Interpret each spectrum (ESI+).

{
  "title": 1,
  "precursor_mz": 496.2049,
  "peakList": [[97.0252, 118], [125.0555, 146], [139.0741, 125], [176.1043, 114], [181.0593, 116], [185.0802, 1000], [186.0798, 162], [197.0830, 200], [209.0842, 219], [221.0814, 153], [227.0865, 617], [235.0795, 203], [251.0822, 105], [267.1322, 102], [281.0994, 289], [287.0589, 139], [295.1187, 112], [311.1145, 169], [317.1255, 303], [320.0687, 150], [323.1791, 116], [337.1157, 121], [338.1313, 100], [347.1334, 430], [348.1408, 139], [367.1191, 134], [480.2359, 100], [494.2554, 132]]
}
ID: Ion formula probably C20H34NO13+. Retention 2.3 min.
Peak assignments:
- m/z 139.0741 C8H11O2+
- m/z 185.0802 C9H13O4+
- m/z 221.0814 C12H13O4+
- m/z 227.0865 C18H11+
- m/z 235.0795 C9H15O7+
- m/z 287.0589 C8H15O11+
- m/z 347.1334 C15H23O9+ (loss of C5H11NO4)

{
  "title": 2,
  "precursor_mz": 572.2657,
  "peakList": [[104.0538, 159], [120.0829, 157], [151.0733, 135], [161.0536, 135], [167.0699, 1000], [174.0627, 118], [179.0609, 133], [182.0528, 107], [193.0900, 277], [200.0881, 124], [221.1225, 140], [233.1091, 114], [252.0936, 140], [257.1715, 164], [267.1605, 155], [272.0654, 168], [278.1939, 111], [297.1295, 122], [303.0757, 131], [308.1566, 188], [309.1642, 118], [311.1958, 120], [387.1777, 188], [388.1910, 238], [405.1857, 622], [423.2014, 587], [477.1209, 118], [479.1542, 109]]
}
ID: Composition C27H42NO12+; not identified further. A better scan would help confirm this. Retention 3.0 min.
Peak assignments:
- m/z 167.0699 C9H11O3+
- m/z 267.1605 C15H23O4+
- m/z 278.1939 C13H28NO5+
- m/z 309.1642 C24H21+
- m/z 423.2014 C22H31O8+ (loss of C5H11NO4)

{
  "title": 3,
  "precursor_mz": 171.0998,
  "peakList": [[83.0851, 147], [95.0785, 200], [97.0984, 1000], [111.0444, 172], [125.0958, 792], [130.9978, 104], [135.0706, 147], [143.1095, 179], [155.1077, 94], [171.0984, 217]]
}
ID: Composition C9H15O3+; not identified further. A better scan would help confirm this. Retention 3.1 min.

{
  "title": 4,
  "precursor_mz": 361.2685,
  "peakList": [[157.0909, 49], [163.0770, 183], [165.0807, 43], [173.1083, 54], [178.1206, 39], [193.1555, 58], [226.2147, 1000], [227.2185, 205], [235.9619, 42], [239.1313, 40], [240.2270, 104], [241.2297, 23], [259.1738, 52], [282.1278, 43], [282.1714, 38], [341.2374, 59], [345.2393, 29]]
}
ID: Candidate ion formulas, none certain: C18H37N2O5+ (score 0.12, explains 37%). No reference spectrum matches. Retention 4.9 min.

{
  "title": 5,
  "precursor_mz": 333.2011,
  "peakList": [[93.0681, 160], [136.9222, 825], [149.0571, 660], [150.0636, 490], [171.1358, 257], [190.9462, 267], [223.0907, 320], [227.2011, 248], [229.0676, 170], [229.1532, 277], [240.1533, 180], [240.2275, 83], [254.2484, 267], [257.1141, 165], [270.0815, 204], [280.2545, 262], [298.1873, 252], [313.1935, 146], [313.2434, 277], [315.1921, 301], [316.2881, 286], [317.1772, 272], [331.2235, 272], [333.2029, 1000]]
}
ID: Composition C18H30NaO4+; not identified further. This ion alone may not settle the call. Much of the strong signal is not assigned to this ion. Retention 4.9 min.

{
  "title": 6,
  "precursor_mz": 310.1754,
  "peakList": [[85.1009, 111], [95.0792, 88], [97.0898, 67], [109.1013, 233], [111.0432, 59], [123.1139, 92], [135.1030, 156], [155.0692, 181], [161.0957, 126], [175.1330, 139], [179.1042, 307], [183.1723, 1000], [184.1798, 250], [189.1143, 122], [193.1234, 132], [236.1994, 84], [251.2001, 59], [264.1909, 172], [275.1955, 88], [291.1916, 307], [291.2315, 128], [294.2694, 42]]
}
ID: By mass alone: 109.1013 C8H13+, 85.1009 C6H13+. No confident formula. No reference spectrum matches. Retention 5.2 min.

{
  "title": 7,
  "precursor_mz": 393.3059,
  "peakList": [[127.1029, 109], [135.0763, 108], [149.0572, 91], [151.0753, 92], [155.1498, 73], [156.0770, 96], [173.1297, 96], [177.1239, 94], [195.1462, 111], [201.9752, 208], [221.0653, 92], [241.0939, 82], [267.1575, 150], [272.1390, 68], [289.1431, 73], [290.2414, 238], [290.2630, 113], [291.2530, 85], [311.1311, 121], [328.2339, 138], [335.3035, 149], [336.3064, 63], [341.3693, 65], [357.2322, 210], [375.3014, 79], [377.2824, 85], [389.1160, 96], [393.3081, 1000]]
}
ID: Ion formula probably C21H42N2NaO3+. A better scan would help confirm this. Retention 5.3 min.

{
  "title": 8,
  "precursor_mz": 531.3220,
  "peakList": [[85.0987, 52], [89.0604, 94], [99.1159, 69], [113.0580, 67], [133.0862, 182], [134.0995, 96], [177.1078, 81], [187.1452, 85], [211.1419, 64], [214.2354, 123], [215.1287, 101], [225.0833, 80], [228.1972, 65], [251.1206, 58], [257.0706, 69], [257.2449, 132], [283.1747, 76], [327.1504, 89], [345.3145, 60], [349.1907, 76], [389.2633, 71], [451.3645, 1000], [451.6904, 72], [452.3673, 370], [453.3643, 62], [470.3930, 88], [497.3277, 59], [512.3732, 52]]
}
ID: Ion C24H51O10S+, likely [M+H]+ of C24H50O10S; structure open. A better scan would help confirm this. Retention 6.2 min.
Possible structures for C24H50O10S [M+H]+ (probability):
- CCCCCCCCCCCCOCCOCCOCCOCCOCCOCCOS(=O)(=O)O: 24%
- something else: 76%
Peak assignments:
- m/z 89.0604 C4H9O2+
- m/z 99.1159 C7H15+
- m/z 133.0862 C6H13O3+
- m/z 215.1287 C11H19O4+
- m/z 257.0706 C8H17O7S+
- m/z 257.2449 C16H33O2+
- m/z 283.1747 C12H27O7+
- m/z 451.3645 C24H51O7+ (loss of SO3)
- m/z 497.3277 C24H49O10+ (loss of H2S)

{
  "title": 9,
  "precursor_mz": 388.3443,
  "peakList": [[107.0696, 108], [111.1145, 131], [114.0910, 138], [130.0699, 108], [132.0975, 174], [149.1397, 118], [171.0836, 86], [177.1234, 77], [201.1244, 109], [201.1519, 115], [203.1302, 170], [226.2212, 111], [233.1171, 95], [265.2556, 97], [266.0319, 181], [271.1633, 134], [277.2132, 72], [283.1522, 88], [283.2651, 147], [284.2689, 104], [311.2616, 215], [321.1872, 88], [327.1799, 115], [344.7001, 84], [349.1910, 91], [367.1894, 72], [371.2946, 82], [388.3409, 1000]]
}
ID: Composition C22H46NO4+; not identified further. A better scan would help confirm this. Retention 6.2 min.

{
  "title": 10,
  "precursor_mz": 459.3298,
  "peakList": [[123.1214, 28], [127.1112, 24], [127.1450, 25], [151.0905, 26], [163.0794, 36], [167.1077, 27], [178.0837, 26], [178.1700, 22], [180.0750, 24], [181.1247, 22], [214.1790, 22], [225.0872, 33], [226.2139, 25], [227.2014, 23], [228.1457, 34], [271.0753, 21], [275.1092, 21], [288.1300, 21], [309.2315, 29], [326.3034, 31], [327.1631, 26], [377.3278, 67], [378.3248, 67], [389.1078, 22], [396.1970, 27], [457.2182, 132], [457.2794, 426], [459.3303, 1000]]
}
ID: Ion formula probably C23H48NaO7+. This ion alone may not settle the call. Retention 6.3 min.

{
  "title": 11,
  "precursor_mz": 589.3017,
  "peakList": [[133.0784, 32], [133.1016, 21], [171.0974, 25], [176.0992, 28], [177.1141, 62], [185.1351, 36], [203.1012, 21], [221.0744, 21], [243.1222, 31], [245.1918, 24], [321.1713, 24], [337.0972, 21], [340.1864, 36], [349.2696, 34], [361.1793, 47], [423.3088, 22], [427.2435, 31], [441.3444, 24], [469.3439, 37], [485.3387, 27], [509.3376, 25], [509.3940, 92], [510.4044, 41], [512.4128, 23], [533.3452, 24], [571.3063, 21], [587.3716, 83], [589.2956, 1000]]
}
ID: Precursor loses HPO3 to 509.3376. By mass alone: 133.1016 C10H13+. No confident formula. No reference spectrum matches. Retention 6.6 min.

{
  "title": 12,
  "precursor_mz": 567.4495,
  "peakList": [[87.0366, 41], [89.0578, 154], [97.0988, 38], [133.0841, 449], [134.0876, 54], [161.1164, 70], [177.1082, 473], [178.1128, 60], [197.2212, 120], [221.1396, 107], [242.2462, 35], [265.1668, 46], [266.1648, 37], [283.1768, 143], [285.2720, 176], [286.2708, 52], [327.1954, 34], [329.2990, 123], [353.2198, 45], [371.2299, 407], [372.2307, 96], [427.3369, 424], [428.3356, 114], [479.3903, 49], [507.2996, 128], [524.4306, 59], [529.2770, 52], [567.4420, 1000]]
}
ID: Ion formula probably C30H63O9+. This ion alone may not settle the call. Much of the strong signal is not assigned to this ion. Retention 7.3 min.

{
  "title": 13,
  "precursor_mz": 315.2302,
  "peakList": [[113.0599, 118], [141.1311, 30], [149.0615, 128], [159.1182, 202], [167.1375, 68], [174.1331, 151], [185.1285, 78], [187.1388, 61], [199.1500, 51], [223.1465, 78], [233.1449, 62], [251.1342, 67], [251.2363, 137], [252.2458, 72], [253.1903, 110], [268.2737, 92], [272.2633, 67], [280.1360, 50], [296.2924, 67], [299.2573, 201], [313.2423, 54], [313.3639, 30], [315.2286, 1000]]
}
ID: Ion formula probably C21H31O2+. A better scan would help confirm this. Retention 7.6 min.

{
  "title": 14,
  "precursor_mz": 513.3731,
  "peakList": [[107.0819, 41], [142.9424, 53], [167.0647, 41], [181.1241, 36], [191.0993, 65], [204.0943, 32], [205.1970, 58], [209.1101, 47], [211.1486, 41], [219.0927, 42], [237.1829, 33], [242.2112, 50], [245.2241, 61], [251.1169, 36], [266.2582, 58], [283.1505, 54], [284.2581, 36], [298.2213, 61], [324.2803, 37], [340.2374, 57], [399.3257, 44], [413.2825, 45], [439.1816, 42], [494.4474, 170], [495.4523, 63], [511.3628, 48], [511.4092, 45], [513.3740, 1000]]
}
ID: No confident formula. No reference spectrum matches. Retention 8.2 min.

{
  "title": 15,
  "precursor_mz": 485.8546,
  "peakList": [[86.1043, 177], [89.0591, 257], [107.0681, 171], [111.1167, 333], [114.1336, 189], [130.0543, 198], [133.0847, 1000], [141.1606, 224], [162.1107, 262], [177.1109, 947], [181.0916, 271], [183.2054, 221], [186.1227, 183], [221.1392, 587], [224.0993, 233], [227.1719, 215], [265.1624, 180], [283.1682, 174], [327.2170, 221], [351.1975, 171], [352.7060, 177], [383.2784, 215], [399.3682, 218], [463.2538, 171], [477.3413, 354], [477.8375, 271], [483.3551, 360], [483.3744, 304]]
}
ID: By mass alone: 111.1167 C8H15+, 89.0591 C4H9O2+. No confident formula. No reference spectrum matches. Retention 8.4 min.

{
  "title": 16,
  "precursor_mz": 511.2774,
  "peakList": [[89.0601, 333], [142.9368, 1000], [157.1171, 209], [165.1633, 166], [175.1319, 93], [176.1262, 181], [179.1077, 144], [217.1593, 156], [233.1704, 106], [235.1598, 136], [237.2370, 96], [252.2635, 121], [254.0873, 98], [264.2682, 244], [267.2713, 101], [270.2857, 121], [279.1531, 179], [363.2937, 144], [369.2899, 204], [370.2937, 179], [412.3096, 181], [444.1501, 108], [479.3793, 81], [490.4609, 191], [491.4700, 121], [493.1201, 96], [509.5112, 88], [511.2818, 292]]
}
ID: By mass alone: 165.1633 C12H21+, 89.0601 C4H9O2+. No confident formula. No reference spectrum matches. Retention 9.0 min.

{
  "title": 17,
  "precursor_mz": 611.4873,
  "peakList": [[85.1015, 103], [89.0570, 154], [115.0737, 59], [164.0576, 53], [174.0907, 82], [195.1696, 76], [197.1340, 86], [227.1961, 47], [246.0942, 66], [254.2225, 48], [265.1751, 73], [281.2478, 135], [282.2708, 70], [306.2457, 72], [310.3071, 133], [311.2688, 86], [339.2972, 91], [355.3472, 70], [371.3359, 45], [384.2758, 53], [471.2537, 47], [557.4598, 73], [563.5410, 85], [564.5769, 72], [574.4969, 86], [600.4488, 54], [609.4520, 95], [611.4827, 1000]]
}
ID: By mass alone: 85.1015 C6H13+. No confident formula. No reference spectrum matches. Retention 9.6 min.

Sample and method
Organism or sample type: Homo sapiens
Acquired on: maXis
Preparation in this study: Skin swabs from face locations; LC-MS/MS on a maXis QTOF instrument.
Material: facial skin swab
Treatment: Colgate facial cleanser
Time: day 1, 4 hours after first use
Data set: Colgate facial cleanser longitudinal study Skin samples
Tags: Facial cleanser, skin, temporal
